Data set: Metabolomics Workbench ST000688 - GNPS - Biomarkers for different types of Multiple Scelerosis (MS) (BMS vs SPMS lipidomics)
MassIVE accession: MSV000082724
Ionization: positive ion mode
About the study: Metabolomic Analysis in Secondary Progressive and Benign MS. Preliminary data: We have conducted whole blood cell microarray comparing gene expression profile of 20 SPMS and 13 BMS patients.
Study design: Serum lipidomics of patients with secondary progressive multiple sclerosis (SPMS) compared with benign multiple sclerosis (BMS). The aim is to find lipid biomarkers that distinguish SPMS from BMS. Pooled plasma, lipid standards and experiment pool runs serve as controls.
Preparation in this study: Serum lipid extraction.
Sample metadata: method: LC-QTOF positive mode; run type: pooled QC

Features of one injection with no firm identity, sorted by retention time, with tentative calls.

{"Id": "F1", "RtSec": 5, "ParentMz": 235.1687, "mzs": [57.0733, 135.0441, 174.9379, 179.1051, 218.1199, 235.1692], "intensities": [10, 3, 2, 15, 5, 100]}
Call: Likely formula C15H22O2 ([M+H]+, ion C15H23O2+).
Chance of each structure for C15H22O2 [M+H]+: 32% 3,5-Ditert-butyl-4-hydroxybenzaldehyde, CC(C)(C)c1cc(C=O)cc(C(C)(C)C)c1O | 7% 3,5-Di-tert-butylsalicylaldehyde, CC(C)(C)c1cc(C=O)c(O)c(C(C)(C)C)c1 | 4% 2-methylpropyl 4-butylbenzoate, CCCCc1ccc(C(=O)OCC(C)C)cc1 | 57% none of these
Peak formulas, by exact mass: 135.0441 C8H7O2+ | 179.1051 C11H15O2+ (C4H8 lost) | 235.1692 precursor

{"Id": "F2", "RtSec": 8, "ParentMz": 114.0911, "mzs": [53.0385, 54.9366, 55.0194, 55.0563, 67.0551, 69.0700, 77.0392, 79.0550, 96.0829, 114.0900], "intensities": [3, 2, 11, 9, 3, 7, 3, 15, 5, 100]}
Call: Best ion formula, uncertain: C6H12NO+. The call may need more than this one scan.

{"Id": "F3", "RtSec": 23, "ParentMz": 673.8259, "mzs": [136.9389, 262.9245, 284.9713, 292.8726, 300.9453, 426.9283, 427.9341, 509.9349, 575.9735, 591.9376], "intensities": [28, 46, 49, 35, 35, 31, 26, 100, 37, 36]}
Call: Reads as inorganic or metal-containing ion.

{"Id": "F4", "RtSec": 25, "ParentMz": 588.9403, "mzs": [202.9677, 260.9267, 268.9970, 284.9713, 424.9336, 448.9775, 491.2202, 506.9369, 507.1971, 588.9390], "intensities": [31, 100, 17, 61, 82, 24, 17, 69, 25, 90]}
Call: Reads as inorganic or metal-containing ion.

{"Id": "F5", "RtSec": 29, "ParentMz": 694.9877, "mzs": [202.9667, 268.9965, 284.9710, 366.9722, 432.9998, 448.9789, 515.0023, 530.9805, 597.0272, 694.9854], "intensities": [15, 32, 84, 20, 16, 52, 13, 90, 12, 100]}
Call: Probably not a sample metabolite as such: salt cluster ion, C14H24O18PNa8+.

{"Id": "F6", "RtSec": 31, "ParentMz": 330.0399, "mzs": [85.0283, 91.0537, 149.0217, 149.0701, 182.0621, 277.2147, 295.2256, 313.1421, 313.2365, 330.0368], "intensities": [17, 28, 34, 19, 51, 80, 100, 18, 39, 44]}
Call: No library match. No formula scored well. Small ions: 91.0537 C7H7+, 85.0283 C4H5O2+. Possible markers: 91.0537 (benzyl or tropylium).

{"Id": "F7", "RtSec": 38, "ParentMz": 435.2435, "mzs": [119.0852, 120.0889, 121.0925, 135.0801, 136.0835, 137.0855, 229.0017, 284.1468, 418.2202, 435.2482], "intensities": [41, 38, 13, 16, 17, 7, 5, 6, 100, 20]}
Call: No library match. Candidate ion formulas, none certain: C18H35N4O8+ (score 0.37, explains 83%). Small ions: 119.0852 C9H11+.

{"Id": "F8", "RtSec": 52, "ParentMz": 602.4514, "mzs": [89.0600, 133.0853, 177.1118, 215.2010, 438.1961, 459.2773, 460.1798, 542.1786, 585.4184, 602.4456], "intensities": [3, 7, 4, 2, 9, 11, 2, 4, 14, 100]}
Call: Best ion formula, uncertain: C29H64NO11+. This scan alone may not settle the call.
Chance of each structure for C29H60O11 [M+NH4]+: 25% CCCCCCCCCOCCOCCOCCOCCOCCOCCOCCOCCOCCOCCO | 75% none of these
Peak formulas, by exact mass: 89.0600 C4H9O2+ | 133.0853 C6H13O3+ | 177.1118 C8H17O4+ | 215.2010 C13H27O2+ | 459.2773 C20H43O11+ | 585.4184 C29H61O11+ (NH3 lost) | 602.4456 precursor

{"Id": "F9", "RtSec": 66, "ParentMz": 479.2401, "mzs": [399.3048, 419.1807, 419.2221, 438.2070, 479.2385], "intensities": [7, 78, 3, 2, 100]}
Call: Best ion formula, uncertain: C27H36NaO6+.
Peak formulas, by exact mass: 419.1807 C24H28NaO5+ (C3H8O lost) | 479.2385 precursor

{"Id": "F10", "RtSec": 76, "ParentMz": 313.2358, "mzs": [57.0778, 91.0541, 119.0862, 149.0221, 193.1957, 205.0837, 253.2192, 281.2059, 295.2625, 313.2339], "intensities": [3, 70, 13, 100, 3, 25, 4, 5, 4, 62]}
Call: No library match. No formula scored well. Small ions: 91.0541 C7H7+. Possible markers: 91.0541 (benzyl or tropylium).

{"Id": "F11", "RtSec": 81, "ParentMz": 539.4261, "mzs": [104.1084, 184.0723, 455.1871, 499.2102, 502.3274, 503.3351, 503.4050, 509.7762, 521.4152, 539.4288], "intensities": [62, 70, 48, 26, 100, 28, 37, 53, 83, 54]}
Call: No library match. No formula scored well. Mass differences fit H2O to 521.4152, 2 H2O to 503.4050.

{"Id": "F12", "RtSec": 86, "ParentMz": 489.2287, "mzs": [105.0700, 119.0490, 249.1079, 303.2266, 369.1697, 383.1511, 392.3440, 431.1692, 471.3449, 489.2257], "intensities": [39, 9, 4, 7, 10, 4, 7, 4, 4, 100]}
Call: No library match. No formula scored well. Small ions: 105.0700 C8H9+.

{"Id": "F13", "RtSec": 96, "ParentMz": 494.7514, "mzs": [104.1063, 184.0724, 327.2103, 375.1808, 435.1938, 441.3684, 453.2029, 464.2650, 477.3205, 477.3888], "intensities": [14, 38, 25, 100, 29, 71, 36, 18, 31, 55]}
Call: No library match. No formula scored well. Small ions: 104.1063 C5H14NO+.

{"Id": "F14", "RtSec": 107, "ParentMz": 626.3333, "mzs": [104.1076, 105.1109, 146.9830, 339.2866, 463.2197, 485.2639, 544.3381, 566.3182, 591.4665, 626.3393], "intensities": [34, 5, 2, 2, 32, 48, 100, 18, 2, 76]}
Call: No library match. Candidate ion formulas, none certain: C35H48NO9+ (score 0.12, explains 82%). Small ions: 104.1076 C5H14NO+. Possible markers: 104.1076 (choline).

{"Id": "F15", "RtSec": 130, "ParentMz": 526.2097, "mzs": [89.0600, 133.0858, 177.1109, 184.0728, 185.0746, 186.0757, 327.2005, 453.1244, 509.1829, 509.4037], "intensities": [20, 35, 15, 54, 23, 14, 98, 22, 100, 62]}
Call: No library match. No formula scored well. Mass differences fit NH3 to 509.1829. Small ions: 89.0600 C4H9O2+. Possible markers: 89.0600 (polyethylene glycol unit).
